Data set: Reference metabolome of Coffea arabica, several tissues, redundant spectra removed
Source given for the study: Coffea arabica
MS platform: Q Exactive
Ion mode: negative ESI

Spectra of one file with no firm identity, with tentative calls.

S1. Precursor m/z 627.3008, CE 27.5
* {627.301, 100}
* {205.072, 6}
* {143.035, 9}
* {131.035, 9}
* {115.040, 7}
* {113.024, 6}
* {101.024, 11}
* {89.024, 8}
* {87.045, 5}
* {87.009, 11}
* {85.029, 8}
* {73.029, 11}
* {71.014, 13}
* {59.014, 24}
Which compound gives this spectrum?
By mass alone: 131.035 C5H7O4-, 115.040 C5H7O3-, 113.024 C5H5O3-, 101.024 C4H5O3-, 89.024 C3H5O3-, 87.045 C4H7O2-, 87.009 C3H3O3-, 85.029 C4H5O2-, 73.029 C3H5O2-, 71.014 C3H3O2-, 59.014 C2H3O2-. Commonly read as 113.024 (hexuronic acid or hexose fragment), 89.024 (lactate), though other structures fit. Tentative formulas, best first: C31H47O13- (97% of fragment height). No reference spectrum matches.

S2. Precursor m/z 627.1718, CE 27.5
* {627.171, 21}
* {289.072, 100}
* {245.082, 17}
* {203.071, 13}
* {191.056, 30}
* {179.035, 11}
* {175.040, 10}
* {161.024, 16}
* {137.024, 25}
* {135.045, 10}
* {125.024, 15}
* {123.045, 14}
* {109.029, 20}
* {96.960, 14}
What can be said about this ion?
Ion C31H31O14-, likely [M-H]- of C31H32O14; structure open. (p = 0.79).
Peak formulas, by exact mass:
m/z 109.029 C6H5O2-
m/z 123.045 C7H7O2-
m/z 125.024 C6H5O3-
m/z 135.045 C8H7O2-
m/z 137.024 C7H5O3-
m/z 161.024 C9H5O3-
m/z 175.040 C10H7O3-
m/z 179.035 C9H7O4-
m/z 191.056 C7H11O6-
m/z 203.071 C12H11O3-
m/z 245.082 C14H13O4-
m/z 289.072 C15H13O6-
m/z 627.171 C31H31O14- precursor

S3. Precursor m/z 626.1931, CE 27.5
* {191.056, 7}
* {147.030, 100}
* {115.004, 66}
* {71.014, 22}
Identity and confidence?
By mass alone: 115.004 C4H3O4-, 71.014 C3H3O2-. No confident formula. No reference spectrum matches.
